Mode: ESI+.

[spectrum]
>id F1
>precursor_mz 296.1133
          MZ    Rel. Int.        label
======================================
     84.8787            9
     86.0613           10    C4H8NO+
     86.0957            9
     93.9236            9
    105.0710           11      C8H9+
    119.0733           16    C8H9N+•
    120.0818           27    C8H10N+
    130.0688            9
    132.0810           29    C9H10N+
    136.0621          100  C4H10NO4+
    144.0790           14
    174.0908           12
    176.1083           22  C11H14NO+
    187.0922           10
    215.0914           12 C10H15O5+ (C4H3NO lost)
    232.0978           24 C13H14NO3+ (CH2O2 + H2O lost)
    234.1112           25
    250.1090           51 C13H16NO4+ (CH2O2 lost)
Annotation: Best ion formula, uncertain: C14H18NO6+. tR 1.3 min.
Candidates for C14H17NO6 [M+H]+, with the chance of each: O=C(O)CCC(C(=O)O)N1C(=O)C2C3CCC(C3)C2C1=O: 0.15; 2-[[(1R)-1-carboxy-2-phenylethyl]amino]pentanedioic acid, O=C(O)CCC(NC(Cc1ccccc1)C(=O)O)C(=O)O: 0.05; none of these: 0.80

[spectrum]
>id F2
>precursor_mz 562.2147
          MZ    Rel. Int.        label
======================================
     84.0789           13
     99.0049           11
    115.0414           24    C8H5N+•
    130.0555           21
    148.9924           13
    156.0891           13
    232.0855           11
    234.1140           37 C13H16NO3+
    244.1397           15
    262.1128           22
    278.0121           13
    280.1179          100 C14H18NO5+
    281.1230           19
    282.0793           11
    298.1287           12 C14H20NO6+
    328.1194           11
    416.2081           14 C23H30NO6+
    473.7670           22
Annotation: Best ion formula, uncertain: C24H36NO14+. A better scan would help confirm this. tR 1.3 min.

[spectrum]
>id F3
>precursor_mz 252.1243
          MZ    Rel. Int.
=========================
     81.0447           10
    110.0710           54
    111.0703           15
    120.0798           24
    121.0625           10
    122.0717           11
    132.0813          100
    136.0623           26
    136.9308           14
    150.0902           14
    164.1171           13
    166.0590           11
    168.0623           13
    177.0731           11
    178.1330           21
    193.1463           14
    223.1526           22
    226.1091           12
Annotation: Ion formula C13H18NO4+; adduct and structure open. A better scan would help confirm this. Much of the strong signal is not assigned to this ion. tR 1.3 min.

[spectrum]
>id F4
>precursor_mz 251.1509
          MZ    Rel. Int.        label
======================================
    110.0719          100    C5H8N3+
    113.0728           12
    119.0483           10
    120.0597           14
    126.1293           10    C8H16N+
    127.0880            9  C6H11N2O+
    130.0653           10     C9H8N+
    132.0812           69    C9H10N+
    148.0770           10   C9H10NO+
    158.0930           12 C6H12N3O2+ (C6H7N lost)
    166.0614           17 C7H8N3O2+ (C5H11N lost)
    167.1201           11
    189.0201            9
    194.0977            9
    198.1023           15
    200.0743           10
    204.1037           11
    251.1498           24 C12H19N4O2+ (precursor)
Annotation: Likely formula C12H18N4O2 ([M+H]+, ion C12H19N4O2+). A better scan would help confirm this. tR 1.3 min.
Candidates for C12H18N4O2 [M+H]+, with the chance of each: Cyclo(histidyl-leucyl), CC(C)CC1NC(=O)C(Cc2cnc[nH]2)NC1=O: 0.11; none of these: 0.89

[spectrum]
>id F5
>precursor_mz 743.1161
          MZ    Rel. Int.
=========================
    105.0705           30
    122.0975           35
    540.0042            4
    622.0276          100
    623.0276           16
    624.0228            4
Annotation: By mass alone: 122.0975 C8H12N+, 105.0705 C8H9+. No formula scored well. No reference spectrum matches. tR 1.4 min.

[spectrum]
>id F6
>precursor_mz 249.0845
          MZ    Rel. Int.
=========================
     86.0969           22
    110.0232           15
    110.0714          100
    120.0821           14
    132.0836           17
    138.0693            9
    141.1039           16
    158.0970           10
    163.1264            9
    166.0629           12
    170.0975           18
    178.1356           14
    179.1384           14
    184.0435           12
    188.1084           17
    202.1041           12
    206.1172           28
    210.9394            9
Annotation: Best ion formula, uncertain: C10H14N2NaO4+. tR 1.4 min.

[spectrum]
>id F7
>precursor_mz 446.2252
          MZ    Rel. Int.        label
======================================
     84.0795           25
     86.0605          100    C4H8NO+
     86.0981           55
    116.0698           21
    123.0233           20
    126.0536           13  C4H6N4O+•
    128.0907           14
    143.0800           40
    143.1164           54
    145.0581           17
    171.0789           20
    186.0419           15
    189.0889           19 C7H13N2O4+
    198.1708           15
    202.9014           14
    276.1178           88 C5H18N5O8+
    300.8983           13
    338.0862           15
Annotation: Likely formula C18H31N5O8 ([M+H]+, ion C18H32N5O8+). A better scan would help confirm this. tR 1.7 min.
Candidates for C18H31N5O8 [M+H]+, with the chance of each: CC(C)CC(NC(=O)CN)C(=O)N1CC(O)CC1C(=O)NCC(=O)NC(CO)C(=O)O (in silico): 0.07; CCC(C)C(NC(=O)CN)C(=O)N1CC(O)CC1C(=O)NCC(=O)NC(CO)C(=O)O (in silico): 0.03; none of these: 0.90

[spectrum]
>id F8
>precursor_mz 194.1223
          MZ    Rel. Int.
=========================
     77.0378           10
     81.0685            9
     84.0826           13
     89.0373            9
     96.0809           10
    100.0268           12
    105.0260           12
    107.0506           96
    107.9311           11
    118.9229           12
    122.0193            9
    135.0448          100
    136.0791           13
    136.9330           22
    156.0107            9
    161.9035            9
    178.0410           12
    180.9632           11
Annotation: No formula scored well. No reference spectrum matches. tR 1.7 min.

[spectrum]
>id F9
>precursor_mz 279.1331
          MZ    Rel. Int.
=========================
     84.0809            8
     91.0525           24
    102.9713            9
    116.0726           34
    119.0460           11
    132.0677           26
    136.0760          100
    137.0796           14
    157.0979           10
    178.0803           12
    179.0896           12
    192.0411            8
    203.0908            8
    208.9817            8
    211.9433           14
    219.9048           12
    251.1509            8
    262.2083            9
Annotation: Likely formula C14H18N2O4 ([M+H]+, ion C14H19N2O4+). tR 1.7 min.

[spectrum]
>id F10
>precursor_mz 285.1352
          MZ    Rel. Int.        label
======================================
     95.0611           26    C5H7N2+
    110.0712          100    C5H8N3+
    111.0731           20
    112.0741           14
    116.0703           10
    120.0788           23
    122.1003           11
    129.1033            9
    154.0492           10
    155.0790            9
    155.1228           10
    166.0615           14  C7H8N3O2+
    174.0795            9
    191.1173           12
    203.0865           10
    246.9275            9
    249.0900           14 C15H11N3O+•
    257.1405           11 C14H17N4O+ (CO lost)
Annotation: Best ion formula, uncertain: C15H17N4O2+. tR 1.9 min.
Candidates for C15H16N4O2 [M+H]+, with the chance of each: CYCLO(-HIS-PHE), O=C1NC(Cc2cnc[nH]2)C(=O)NC1Cc1ccccc1: 0.40; none of these: 0.60

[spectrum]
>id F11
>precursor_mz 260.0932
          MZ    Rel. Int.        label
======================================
     84.9600            7
     95.0459            8
     98.0644            7
    101.0713            7
    102.0502            7
    103.0526           34
    105.0443            8
    121.0655          100     C8H9O+
    122.0692           10
    124.0507            9
    140.0287           19
    167.0808            8
    175.0643           10
    186.0768           10
    208.1402            9
    220.8217            9
    236.8814            8
    251.0743            8
Annotation: Best ion formula, uncertain: C14H14NO4+. A better scan would help confirm this. tR 1.9 min.

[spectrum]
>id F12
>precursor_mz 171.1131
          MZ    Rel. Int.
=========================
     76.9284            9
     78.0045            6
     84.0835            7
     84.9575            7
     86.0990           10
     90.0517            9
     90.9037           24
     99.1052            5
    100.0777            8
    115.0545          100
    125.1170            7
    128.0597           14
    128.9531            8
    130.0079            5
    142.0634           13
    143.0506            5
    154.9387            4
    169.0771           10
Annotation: Best ion formula, uncertain: C8H15N2O2+. Much of the strong signal is not assigned to this ion. tR 2.0 min.

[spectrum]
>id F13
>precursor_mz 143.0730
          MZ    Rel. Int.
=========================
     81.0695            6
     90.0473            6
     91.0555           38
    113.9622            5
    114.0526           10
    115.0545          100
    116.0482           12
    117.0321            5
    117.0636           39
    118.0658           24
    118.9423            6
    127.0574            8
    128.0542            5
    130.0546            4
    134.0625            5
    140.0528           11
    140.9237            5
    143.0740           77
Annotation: By mass alone: 115.0545 C9H7+, 91.0555 C7H7+. Possible markers: 91.0555 (benzyl or tropylium). No formula scored well. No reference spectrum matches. tR 2.1 min.

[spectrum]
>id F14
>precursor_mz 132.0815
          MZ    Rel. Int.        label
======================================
     77.0389           28 C6H5+ (C3H5N lost)
     85.0083           11
     85.9263           12
     88.0045           12
     89.0392           13 C7H5+ (C2H5N lost)
     90.0482           12
     90.9030           16
     95.0626           18
    102.9695           12
    103.0541           72 C8H7+ (CH3N lost)
    106.0623           12
    115.0551           61 C9H7+ (NH3 lost)
    116.0552            8
    117.0570          100    C8H7N+•
    122.9615           11
    129.0656           10
    130.0646           71
    132.0804           35 C9H10N+ (precursor)
Annotation: Ion formula C9H10N+; adduct and structure open. A better scan would help confirm this. tR 2.1 min.

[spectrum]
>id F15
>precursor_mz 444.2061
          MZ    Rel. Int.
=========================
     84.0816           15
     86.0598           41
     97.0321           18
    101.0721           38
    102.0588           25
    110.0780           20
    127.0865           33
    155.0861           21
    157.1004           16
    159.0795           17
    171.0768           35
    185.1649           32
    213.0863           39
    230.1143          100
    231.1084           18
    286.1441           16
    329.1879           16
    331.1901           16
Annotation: By mass alone: 171.0768 C7H11N2O3+, 155.0861 C12H11+, 101.0721 C4H9N2O+, 86.0598 C4H8NO+, 84.0816 C5H10N+. Possible markers: 84.0816 (lysine or pipecolate immonium). No formula scored well. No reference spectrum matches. tR 2.2 min.

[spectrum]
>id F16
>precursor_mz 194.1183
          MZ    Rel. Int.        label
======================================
     84.0771            5
     98.0612           16 C5H8NO+ (C6H8O lost)
    107.0495           64 C7H7O+ (C4H9NO lost)
    108.0519            5
    135.0444          100 C8H7O2+ (C3H9N lost)
    136.0502            8
    194.1198            4 C11H16NO2+ (precursor)
Annotation: Likely formula C11H15NO2 ([M+H]+, ion C11H16NO2+). tR 2.2 min.

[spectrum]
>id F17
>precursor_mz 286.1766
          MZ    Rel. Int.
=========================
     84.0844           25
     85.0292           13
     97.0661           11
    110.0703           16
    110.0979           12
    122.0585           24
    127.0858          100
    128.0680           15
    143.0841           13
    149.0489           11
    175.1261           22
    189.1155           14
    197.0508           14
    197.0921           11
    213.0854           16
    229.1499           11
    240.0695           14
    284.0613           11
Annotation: Best ion formula, uncertain: C13H24N3O4+. A better scan would help confirm this. tR 2.2 min.

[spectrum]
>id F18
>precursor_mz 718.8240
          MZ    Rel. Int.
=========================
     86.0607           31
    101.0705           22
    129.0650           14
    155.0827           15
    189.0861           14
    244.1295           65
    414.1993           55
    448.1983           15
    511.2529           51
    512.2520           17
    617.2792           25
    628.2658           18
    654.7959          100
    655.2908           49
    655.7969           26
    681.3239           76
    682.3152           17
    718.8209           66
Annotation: By mass alone: 101.0705 C4H9N2O+, 86.0607 C4H8NO+. No formula scored well. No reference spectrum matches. tR 2.2 min.

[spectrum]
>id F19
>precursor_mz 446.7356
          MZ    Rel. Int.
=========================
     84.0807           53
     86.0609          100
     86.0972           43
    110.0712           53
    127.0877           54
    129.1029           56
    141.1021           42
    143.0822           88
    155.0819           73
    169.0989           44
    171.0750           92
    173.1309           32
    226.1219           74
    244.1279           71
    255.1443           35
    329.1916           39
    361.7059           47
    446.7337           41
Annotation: By mass alone: 143.0822 C6H11N2O2+, 127.0877 C6H11N2O+, 110.0712 C5H8N3+, 86.0972 C5H12N+, 86.0609 C4H8NO+, 84.0807 C5H10N+. Possible markers: 110.0712 (histidine immonium), 86.0972 (leucine or isoleucine immonium), 84.0807 (lysine or pipecolate immonium). No formula scored well. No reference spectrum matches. tR 2.3 min.

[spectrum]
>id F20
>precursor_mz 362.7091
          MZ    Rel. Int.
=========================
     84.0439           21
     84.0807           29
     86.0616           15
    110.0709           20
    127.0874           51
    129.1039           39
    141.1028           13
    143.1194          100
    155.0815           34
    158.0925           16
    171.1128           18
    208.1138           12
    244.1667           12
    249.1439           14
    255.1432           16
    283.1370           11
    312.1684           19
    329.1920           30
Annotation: By mass alone: 158.0925 C6H12N3O2+, 143.1194 C7H15N2O+, 110.0709 C5H8N3+, 84.0807 C5H10N+. Possible markers: 110.0709 (histidine immonium), 84.0807 (lysine or pipecolate immonium). No formula scored well. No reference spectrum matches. tR 2.3 min.

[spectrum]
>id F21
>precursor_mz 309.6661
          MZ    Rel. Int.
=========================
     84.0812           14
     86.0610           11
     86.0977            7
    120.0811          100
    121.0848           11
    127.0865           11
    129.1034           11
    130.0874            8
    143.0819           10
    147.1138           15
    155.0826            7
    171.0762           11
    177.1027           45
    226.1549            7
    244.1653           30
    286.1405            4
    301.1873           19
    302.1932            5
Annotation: By mass alone: 86.0977 C5H12N+, 86.0610 C4H8NO+, 84.0812 C5H10N+. No formula scored well. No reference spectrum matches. tR 2.3 min.

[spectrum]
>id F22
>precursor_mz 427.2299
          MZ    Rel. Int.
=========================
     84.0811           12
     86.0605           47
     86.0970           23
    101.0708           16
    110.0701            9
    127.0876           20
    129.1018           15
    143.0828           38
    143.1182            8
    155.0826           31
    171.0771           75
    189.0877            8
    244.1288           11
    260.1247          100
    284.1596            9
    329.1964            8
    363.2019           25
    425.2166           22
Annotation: By mass alone: 171.0771 C7H11N2O3+, 127.0876 C6H11N2O+, 101.0708 C4H9N2O+, 86.0970 C5H12N+, 86.0605 C4H8NO+, 84.0811 C5H10N+. Possible markers: 86.0970 (leucine or isoleucine immonium). Ranked ion formulas (unconfirmed): C18H31N6O6+ (97% of fragment height). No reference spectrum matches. tR 2.3 min.

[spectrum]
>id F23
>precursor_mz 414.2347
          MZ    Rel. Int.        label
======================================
     84.0817           41    C5H10N+
     86.0601           18    C4H8NO+
     86.0955           38
    127.0867           41  C6H11N2O+
    129.1028           43  C6H13N2O+
    130.0496           26
    143.0809           18
    147.0777           69 C5H11N2O3+
    155.0831           77 C7H11N2O2+
    169.0984           23 C8H13N2O2+
    171.0780           26 C7H11N2O3+
    183.1492           27
    203.1027           18 C8H15N2O4+
    211.1470           22
    226.1179           26
    244.1292          100 C10H18N3O4+
    245.1357           27
    301.1507           33 C12H21N4O5+
Annotation: Best ion formula, uncertain: C18H32N5O6+. tR 2.3 min.

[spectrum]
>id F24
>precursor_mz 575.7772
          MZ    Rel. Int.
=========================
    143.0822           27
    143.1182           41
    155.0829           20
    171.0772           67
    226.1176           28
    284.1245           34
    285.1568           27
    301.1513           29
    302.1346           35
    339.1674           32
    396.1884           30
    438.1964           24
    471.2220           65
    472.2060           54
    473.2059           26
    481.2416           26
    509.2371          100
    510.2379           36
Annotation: By mass alone: 171.0772 C7H11N2O3+, 143.0822 C6H11N2O2+. No formula scored well. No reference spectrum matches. tR 2.3 min.

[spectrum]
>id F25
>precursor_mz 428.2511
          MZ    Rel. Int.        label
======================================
     84.0815            9    C5H10N+
     86.0607           12    C4H8NO+
     86.0977           43    C5H12N+
    116.0719           63  C5H10NO2+
    127.0878           25  C6H11N2O+
    129.1028           48  C6H13N2O+
    130.1065           13
    136.0763            9   C8H10NO+
    155.0815           12 C7H11N2O2+
    157.0975           24 C7H13N2O2+
    171.0779           11 C7H11N2O3+
    173.0927          100 C7H13N2O3+
    174.0970           12
    181.0943            9 C4H13N4O4+
    197.1269           10
    203.1055           28 C11H13N3O+•
    213.1226            9
    256.1606            9
Annotation: Likely formula C19H33N5O6 ([M+H]+, ion C19H34N5O6+). tR 2.4 min.
Candidates for C19H33N5O6 [M+H]+, with the chance of each: CC(C)C(NC(=O)CN)C(=O)NC(C(=O)NCC(=O)N1CCCC1C(=O)O)C(C)C (in silico): 0.10; none of these: 0.90

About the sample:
Sample origin: Enterococcus faecium
Instrument: maXis
Preparation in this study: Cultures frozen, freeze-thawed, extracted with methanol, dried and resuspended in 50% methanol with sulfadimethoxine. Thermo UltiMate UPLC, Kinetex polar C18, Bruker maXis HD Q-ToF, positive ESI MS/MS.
Extract: methanol
Strain: Enterococcus faecium TX0133a04
Material: bacterial culture
Medium: fecal culture medium with bile salts
Time: 72 h anaerobic incubation
Method: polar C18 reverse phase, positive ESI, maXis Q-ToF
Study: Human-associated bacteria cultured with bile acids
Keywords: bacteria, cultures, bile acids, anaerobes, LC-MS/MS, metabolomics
